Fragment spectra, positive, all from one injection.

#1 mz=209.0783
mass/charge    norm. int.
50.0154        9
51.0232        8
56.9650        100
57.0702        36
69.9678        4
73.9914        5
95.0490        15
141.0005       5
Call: By mass alone: 95.0490 C6H7O+, 57.0702 C4H9+, 51.0232 C4H3+. Retention time: 4.6 min.

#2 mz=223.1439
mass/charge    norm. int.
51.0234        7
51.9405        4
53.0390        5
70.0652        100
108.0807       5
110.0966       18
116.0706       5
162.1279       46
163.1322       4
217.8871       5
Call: Tentative composition C12H19N2O2+. Retention time: 5.5 min.
Peak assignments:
  51.0234 C4H3+
  53.0390 C4H5+
  70.0652 C4H8N+
  108.0807 C7H10N+
  110.0966 C7H12N+
  116.0706 C5H10NO2+
  162.1279 C11H16N+ (CH3NO2 lost)

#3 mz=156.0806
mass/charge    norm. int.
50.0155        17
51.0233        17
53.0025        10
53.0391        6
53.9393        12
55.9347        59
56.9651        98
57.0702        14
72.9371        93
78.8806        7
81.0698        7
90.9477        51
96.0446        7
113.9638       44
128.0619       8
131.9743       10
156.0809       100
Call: By mass alone: 53.0391 C4H5+, 51.0233 C4H3+. Retention time: 5.5 min.

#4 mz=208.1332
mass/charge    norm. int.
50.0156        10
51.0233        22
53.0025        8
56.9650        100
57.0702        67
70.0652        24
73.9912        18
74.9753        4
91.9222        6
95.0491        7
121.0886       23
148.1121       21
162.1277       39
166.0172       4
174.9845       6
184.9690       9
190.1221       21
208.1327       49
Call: Tentative composition C12H18NO2+. Retention time: 4.6 min.
Peak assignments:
  51.0233 C4H3+
  53.0025 C3HO+
  57.0702 C4H9+
  70.0652 C4H8N+
  95.0491 C6H7O+
  121.0886 C8H11N+•
  148.1121 C10H14N+ (C2H4O2 lost)
  162.1277 C11H16N+ (CH2O2 lost)
  190.1221 C12H16NO+ (H2O lost)
  208.1327 C12H18NO2+ (precursor)

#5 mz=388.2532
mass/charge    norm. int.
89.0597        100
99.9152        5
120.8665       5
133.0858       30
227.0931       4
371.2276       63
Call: [M+NH4]+ of C16H34O9, probably Octaethylene glycol, OCCOCCOCCOCCOCCOCCOCCOCCO. Class: Organooxygen compounds. Retention time: 5.2 min.
Peak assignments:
  89.0597 C4H9O2+ from *CCOCCO
  133.0858 C6H13O3+ from *CCOCCOCCO
  371.2276 C16H35O9+ (NH3 lost)
Structure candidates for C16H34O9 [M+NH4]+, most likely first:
  Octaethylene glycol, OCCOCCOCCOCCOCCOCCOCCOCCO: 0.90
  other: 0.10

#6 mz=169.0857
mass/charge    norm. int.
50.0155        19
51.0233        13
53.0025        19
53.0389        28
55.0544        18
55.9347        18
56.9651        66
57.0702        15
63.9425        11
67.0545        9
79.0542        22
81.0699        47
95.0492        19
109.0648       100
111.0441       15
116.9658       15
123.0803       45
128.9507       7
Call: Ion C9H13O3+, likely [M+H]+ of C9H12O3; structure open. Retention time: 4.6 min.
Peak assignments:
  50.0155 C4H2+•
  51.0233 C4H3+
  53.0025 C3HO+
  53.0389 C4H5+
  55.0544 C4H7+
  57.0702 C4H9+
  67.0545 C5H7+
  79.0542 C6H7+ (C3H6O3 lost)
  81.0699 C6H9+ (C3H4O3 lost)
  95.0492 C6H7O+ (C3H6O2 lost)
  109.0648 C7H9O+ (C2H4O2 lost)
  111.0441 C6H7O2+ (C3H6O lost)
  123.0803 C8H11O+ (CH2O2 lost)

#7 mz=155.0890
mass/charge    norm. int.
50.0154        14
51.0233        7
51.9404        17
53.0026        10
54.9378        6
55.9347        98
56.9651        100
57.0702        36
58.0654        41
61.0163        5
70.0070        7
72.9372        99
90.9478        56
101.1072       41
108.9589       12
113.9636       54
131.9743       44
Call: By mass alone: 58.0654 C3H8N+, 57.0702 C4H9+, 51.0233 C4H3+. Retention time: 4.2 min.

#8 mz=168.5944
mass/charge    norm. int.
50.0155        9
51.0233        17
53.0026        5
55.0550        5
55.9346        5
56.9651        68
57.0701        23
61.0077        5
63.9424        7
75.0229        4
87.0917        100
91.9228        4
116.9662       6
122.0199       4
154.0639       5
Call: Unknown. Retention time: 4.0 min.

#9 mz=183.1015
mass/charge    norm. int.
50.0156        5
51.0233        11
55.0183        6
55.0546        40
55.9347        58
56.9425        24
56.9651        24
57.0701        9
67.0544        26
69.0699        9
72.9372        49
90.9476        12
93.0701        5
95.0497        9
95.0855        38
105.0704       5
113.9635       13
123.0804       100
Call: Tentative composition C10H15O3+. Retention time: 5.3 min.
Peak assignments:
  51.0233 C4H3+
  55.0183 C3H3O+
  55.0546 C4H7+
  57.0701 C4H9+
  67.0544 C5H7+
  69.0699 C5H9+
  93.0701 C7H9+ (C3H6O3 lost)
  95.0497 C6H7O+ (C4H8O2 lost)
  95.0855 C7H11+ (C3H4O3 lost)
  105.0704 C8H9+ (C2H6O3 lost)
  123.0804 C8H11O+ (C2H4O2 lost)

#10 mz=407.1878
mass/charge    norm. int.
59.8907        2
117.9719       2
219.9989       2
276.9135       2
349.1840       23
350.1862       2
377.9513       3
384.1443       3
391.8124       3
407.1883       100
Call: Tentative composition C16H32NaO10+. This scan alone may not settle the call. Retention time: 5.2 min.

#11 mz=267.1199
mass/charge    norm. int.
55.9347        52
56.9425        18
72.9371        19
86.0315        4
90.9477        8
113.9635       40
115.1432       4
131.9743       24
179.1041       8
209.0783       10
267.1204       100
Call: Tentative composition C12H20NaO5+. This scan alone may not settle the call. Some main peaks are unassigned, so the spectrum may be mixed. Retention time: 5.0 min.

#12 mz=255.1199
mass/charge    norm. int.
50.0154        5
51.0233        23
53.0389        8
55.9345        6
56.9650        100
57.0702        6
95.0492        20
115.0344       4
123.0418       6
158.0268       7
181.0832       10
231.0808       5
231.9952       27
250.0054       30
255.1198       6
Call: By mass alone: 57.0702 C4H9+, 53.0389 C4H5+, 51.0233 C4H3+. Retention time: 5.0 min.

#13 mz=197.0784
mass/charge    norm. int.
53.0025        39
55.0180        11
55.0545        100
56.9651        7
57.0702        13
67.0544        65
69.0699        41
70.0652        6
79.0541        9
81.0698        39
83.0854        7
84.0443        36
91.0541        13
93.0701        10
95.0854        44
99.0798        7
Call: Tentative composition C8H14NaO4+. Retention time: 3.9 min.
Peak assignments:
  53.0025 C3HO+
  55.0180 C3H3O+
  55.0545 C4H7+
  57.0702 C4H9+
  67.0544 C5H7+
  69.0699 C5H9+
  79.0541 C6H7+
  81.0698 C6H9+
  83.0854 C6H11+
  91.0541 C7H7+
  93.0701 C7H9+
  95.0854 C7H11+
  99.0798 C6H11O+ (C2H3NaO3 lost)
Structure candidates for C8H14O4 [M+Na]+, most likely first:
  Suberic acid, O=C(O)CCCCCCC(=O)O: 0.20
  other: 0.80

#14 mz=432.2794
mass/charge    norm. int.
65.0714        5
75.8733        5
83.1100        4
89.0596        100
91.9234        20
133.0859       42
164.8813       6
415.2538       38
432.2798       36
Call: [M+NH4]+ of C18H38O10, probably Nonaethylene glycol, OCCOCCOCCOCCOCCOCCOCCOCCOCCO. Retention time: 5.4 min.
Peak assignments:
  89.0596 C4H9O2+ from *CCOCCO
  133.0859 C6H13O3+ from *CCOCCOCCO
  415.2538 C18H39O10+ (NH3 lost)
  432.2798 C18H42NO10+ (precursor)
Structure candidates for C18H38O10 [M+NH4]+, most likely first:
  Nonaethylene glycol, OCCOCCOCCOCCOCCOCCOCCOCCOCCO: 0.84
  other: 0.16

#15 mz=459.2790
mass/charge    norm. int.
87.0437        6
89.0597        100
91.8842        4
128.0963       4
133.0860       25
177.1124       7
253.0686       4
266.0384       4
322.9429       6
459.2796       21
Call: [M+H]+ of C20H42O11, probably decaethylene glycol, OCCOCCOCCOCCOCCOCCOCCOCCOCCOCCO. Class: Organooxygen compounds. Retention time: 5.6 min.
Peak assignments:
  87.0437 C4H7O2+
  89.0597 C4H9O2+ from *CCOCCO
  133.0860 C6H13O3+ from *CCOCCOCCO
  177.1124 C8H17O4+ from *CCOCCOCCOCCO
  459.2796 C20H43O11+ (precursor)
Structure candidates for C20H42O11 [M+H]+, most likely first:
  decaethylene glycol, OCCOCCOCCOCCOCCOCCOCCOCCOCCOCCO: 0.89
  other: 0.11

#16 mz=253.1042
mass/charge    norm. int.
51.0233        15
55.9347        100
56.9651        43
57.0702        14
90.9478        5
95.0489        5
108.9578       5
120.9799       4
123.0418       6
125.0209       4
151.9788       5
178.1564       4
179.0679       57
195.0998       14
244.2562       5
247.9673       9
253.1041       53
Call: Tentative composition C11H18NaO5+. The call may need more than this one scan. Retention time: 5.4 min.

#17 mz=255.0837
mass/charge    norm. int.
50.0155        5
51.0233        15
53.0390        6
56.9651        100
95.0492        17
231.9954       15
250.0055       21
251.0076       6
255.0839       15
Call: By mass alone: 95.0492 C6H7O+, 53.0390 C4H5+, 51.0233 C4H3+. Retention time: 4.4 min.

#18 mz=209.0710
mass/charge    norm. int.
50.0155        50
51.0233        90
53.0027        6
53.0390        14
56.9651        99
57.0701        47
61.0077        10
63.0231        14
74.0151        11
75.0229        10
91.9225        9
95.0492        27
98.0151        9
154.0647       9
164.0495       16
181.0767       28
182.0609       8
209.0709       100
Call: Losses from the precursor: CO to 181.0767, CH3NO to 164.0495. By mass alone: 95.0492 C6H7O+, 63.0231 C5H3+, 57.0701 C4H9+, 53.0390 C4H5+. Retention time: 4.0 min.

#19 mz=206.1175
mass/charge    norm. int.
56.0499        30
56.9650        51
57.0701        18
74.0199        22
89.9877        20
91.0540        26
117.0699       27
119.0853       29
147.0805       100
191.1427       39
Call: The ion is C12H16NO2+. This scan alone may not settle the call. Retention time: 4.1 min.
Peak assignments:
  56.0499 C3H6N+
  57.0701 C4H9+
  91.0540 C7H7+
  117.0699 C9H9+ (C3H7NO2 lost)
  119.0853 C9H11+ (C3H5NO2 lost)
  147.0805 C10H11O+ (C2H5NO lost)

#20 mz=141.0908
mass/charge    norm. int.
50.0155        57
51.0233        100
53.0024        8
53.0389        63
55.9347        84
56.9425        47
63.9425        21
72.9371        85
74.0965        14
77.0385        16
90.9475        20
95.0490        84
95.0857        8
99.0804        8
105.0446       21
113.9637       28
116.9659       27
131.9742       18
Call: The ion is C8H13O2+. Some main peaks are unassigned, so the spectrum may be mixed. Retention time: 4.3 min.

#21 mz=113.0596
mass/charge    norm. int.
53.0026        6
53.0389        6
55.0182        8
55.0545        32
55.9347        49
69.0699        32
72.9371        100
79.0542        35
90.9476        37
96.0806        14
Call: Ion C6H9O2+, likely [M+H]+ of C6H8O2; structure open. Some main peaks are unassigned, so the spectrum may be mixed. Retention time: 4.3 min.

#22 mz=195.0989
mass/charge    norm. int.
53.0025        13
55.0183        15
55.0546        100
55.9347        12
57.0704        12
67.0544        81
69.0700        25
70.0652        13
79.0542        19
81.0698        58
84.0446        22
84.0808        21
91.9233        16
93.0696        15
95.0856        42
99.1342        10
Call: By mass alone: 95.0856 C7H11+, 84.0808 C5H10N+, 81.0698 C6H9+, 70.0652 C4H8N+, 69.0700 C5H9+, 67.0544 C5H7+, 57.0704 C4H9+, 55.0546 C4H7+, 55.0183 C3H3O+. Retention time: 5.0 min.

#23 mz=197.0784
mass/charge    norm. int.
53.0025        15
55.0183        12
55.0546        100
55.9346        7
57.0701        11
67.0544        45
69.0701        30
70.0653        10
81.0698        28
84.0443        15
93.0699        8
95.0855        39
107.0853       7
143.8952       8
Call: By mass alone: 95.0855 C7H11+, 81.0698 C6H9+, 69.0701 C5H9+, 67.0544 C5H7+, 57.0701 C4H9+, 55.0546 C4H7+, 55.0183 C3H3O+. Retention time: 4.9 min.

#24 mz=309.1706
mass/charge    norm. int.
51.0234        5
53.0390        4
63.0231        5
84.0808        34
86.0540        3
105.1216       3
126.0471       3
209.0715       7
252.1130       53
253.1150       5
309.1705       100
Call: Tentatively CN1CCN(C2=Nc3cc(O)ccc3Nc3ccccc32)CC1 or a related isomer (C18H20N4O, [M+H]+). Retention time: 4.2 min.
Peak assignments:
  51.0234 C4H3+
  53.0390 C4H5+
  63.0231 C5H3+
  84.0808 C5H10N+
  209.0715 C13H9N2O+
  252.1130 C15H14N3O+ (C3H7N lost)
  309.1705 C18H21N4O+ (precursor)
Structure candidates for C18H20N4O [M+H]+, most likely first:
  CN1CCN(C2=Nc3cc(O)ccc3Nc3ccccc32)CC1: 0.25
  CN1CCN(C2=Nc3ccc(O)cc3Nc3ccccc32)CC1 (in silico): 0.04
  6-(4-methylpiperazin-1-yl)benzo[b][1,4]benzoxazepin-8-amine, CN1CCN(C2=Nc3ccccc3Oc3ccc(N)cc32)CC1: 0.04
  other: 0.67

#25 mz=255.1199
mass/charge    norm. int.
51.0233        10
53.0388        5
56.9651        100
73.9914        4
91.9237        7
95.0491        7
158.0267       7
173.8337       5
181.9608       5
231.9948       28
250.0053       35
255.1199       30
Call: By mass alone: 51.0233 C4H3+. Retention time: 4.3 min.

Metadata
Source: Homo sapiens
MS platform: Q Exactive
Study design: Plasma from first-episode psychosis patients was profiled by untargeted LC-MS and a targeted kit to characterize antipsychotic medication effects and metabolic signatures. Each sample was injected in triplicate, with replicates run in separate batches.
Material: plasma
Clinical group: first episode psychosis
Title: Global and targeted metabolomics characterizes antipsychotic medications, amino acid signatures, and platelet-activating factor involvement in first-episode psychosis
